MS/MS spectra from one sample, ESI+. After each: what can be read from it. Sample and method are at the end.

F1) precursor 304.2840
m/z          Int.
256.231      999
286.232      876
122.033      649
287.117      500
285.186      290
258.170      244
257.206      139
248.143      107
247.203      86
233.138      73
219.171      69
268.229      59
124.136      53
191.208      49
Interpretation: The ion is C17H38NO3+. This scan alone may not settle the call. Much of the strong signal is not assigned to this ion. Eluted at 1329 s.

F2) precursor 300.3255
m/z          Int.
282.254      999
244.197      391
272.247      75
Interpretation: Tentative composition C19H42NO+. Much of the strong signal is not assigned to this ion. Eluted at 1277 s.

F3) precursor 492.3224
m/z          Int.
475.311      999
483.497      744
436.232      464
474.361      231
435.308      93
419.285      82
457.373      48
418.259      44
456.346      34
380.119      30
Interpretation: Tentative composition C28H47NO4P+. This ion alone may not settle the call. Much of the strong signal is not assigned to this ion. Eluted at 1284 s.

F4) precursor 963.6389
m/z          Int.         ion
482.307      999
464.298      241          C26H42NO6+
341.254      127
945.663      31
Interpretation: The ion is C46H97N2O14P2+. This scan alone may not settle the call. Eluted at 1318 s.

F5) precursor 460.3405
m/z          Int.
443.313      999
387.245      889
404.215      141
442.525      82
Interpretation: The ion is C28H46NO4+. This scan alone may not settle the call. Much of the strong signal is not assigned to this ion. Eluted at 1266 s.

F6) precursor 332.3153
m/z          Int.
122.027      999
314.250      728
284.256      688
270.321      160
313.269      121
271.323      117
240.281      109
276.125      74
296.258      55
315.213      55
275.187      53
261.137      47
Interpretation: Tentative composition C19H42NO3+. This scan alone may not settle the call. Eluted at 1283 s.

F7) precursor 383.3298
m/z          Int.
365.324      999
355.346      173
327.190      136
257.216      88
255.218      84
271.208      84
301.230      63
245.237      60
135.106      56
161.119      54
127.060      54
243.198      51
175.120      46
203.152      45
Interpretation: The ion is C27H43O+. This scan alone may not settle the call. Eluted at 1297 s.

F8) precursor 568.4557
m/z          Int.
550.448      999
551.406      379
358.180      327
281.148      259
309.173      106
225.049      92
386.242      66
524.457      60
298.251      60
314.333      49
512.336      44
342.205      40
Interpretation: Tentative composition C33H62NO6+. Eluted at 1301 s.

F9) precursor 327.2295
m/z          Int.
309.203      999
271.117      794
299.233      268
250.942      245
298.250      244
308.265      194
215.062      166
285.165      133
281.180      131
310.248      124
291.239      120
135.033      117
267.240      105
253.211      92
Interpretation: Tentative composition C22H31O2+. This scan alone may not settle the call. Much of the strong signal is not assigned to this ion. Eluted at 1285 s.

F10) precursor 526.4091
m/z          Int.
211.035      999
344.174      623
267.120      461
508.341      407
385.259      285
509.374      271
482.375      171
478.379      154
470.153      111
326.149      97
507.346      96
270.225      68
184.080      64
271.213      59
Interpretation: Tentative composition C30H56NO6+. This scan alone may not settle the call. Eluted at 1228 s.

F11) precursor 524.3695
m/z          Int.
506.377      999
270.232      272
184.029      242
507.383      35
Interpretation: Tentative composition C26H55NO7P+. This scan alone may not settle the call. Much of the strong signal is not assigned to this ion. Eluted at 1272 s.

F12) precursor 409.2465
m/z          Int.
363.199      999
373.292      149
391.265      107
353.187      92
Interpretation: Tentative composition C25H33N2O3+. Much of the strong signal is not assigned to this ion. Eluted at 1233 s.

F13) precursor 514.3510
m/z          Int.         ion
442.286      999          C31H38O2+•
441.332      277
498.338      130
497.413      70
386.224      43
459.295      40
Interpretation: Ion C31H48NO5+, likely [M+NH4]+ of C31H44O5; structure open. This scan alone may not settle the call. Eluted at 1224 s.

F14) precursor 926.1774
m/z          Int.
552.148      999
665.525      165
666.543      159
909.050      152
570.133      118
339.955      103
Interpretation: Tentative composition C28H47N7O20P3S+. Eluted at 1271 s.
Candidates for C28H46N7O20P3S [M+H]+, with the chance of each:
- CCC(O)(CC(=O)O)CC(=O)SCCNC(=O)CCNC(=O)C(O)C(C)(C)COP(=O)(O)OP(=O)(O)OCC1OC(n2cnc3c(N)ncnc32)C(O)C1OP(=O)(O)O 14%
- other 86%

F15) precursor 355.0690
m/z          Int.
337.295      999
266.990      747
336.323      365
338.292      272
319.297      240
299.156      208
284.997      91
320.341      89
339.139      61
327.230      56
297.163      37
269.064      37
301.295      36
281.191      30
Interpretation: Likely siloxane background ion. This scan alone may not settle the call. Eluted at 1278 s.

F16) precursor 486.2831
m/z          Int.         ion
338.201      999          C26H26+•
443.243      277          C26H35O6+ (C2H5N lost)
337.209      259
354.220      121          C26H28N+
353.172      69           C22H25O4+
468.337      59
298.133      41
450.397      36
467.373      32
469.302      32
430.255      30
Interpretation: Tentative composition C28H40NO6+. This scan alone may not settle the call. Eluted at 1229 s.

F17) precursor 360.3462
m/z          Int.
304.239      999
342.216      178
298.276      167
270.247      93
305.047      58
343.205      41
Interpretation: Tentative composition C21H46NO3+. Much of the strong signal is not assigned to this ion. Eluted at 1230 s.

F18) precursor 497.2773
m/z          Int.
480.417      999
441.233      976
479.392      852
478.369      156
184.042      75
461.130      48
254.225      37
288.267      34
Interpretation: The ion is C28H43NaO4P+. This ion alone may not settle the call. Much of the strong signal is not assigned to this ion. Eluted at 1239 s.

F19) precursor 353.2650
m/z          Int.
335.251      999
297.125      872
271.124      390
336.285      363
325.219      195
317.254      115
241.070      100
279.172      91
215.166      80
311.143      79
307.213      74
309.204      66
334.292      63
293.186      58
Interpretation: The ion is C19H38NaO4+. This ion alone may not settle the call. Much of the strong signal is not assigned to this ion. Eluted at 1333 s.

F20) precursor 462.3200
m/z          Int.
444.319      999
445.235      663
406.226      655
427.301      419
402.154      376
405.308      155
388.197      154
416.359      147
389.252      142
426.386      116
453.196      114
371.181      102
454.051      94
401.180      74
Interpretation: The ion is C27H44NO5+. This scan alone may not settle the call. Much of the strong signal is not assigned to this ion. Eluted at 1286 s.

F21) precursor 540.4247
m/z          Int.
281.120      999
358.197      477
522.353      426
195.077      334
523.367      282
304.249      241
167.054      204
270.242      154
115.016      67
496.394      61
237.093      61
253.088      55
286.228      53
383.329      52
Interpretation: Tentative composition C31H58NO6+. Eluted at 1279 s.

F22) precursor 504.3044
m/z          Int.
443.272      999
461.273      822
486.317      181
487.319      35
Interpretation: The ion is C23H48NNaO7P+. This scan alone may not settle the call. Much of the strong signal is not assigned to this ion. Eluted at 1317 s.

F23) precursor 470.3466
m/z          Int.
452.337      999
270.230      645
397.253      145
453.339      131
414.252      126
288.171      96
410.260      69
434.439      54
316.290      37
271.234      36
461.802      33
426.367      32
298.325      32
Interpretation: Mass differences fit H2O to 452.337. Eluted at 1252 s.

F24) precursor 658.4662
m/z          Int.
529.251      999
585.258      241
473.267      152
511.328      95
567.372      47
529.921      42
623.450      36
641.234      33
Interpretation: The ion is C39H64NO7+. This scan alone may not settle the call. Much of the strong signal is not assigned to this ion. Eluted at 1304 s.

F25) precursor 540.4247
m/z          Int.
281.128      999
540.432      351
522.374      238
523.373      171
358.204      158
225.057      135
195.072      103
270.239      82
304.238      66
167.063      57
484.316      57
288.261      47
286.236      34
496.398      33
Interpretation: Tentative composition C31H58NO6+. This scan alone may not settle the call. Eluted at 1340 s.

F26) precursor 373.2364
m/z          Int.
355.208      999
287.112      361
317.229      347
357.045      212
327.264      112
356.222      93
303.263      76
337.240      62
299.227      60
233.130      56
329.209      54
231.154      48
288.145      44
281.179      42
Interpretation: Tentative composition C23H33O4+. This scan alone may not settle the call. Much of the strong signal is not assigned to this ion. Eluted at 1323 s.

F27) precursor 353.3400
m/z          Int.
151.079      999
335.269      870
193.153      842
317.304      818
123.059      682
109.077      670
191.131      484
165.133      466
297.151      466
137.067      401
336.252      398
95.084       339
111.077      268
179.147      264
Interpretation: The ion is C23H45O2+. This scan alone may not settle the call. Much of the strong signal is not assigned to this ion. Eluted at 1243 s.

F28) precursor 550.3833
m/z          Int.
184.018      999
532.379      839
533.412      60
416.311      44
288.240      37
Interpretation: Tentative composition C28H57NO7P+. This scan alone may not settle the call. Eluted at 1259 s.

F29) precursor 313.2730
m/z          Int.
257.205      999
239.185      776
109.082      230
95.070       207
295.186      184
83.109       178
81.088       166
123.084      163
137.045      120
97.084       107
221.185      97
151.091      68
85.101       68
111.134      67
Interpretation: The ion is C19H37O3+. This scan alone may not settle the call. Much of the strong signal is not assigned to this ion. Eluted at 1309 s.

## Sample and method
Source: Homo sapiens
Instrument: LTQ Orbitrap Velos
Preparation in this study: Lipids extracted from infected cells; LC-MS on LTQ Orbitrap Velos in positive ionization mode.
Treatment: icSARS-CoV infection
Strain: 2B4
Method: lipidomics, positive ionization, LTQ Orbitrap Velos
Material: cells
Time: 36 h post-infection
Dose: MOI 5
Study: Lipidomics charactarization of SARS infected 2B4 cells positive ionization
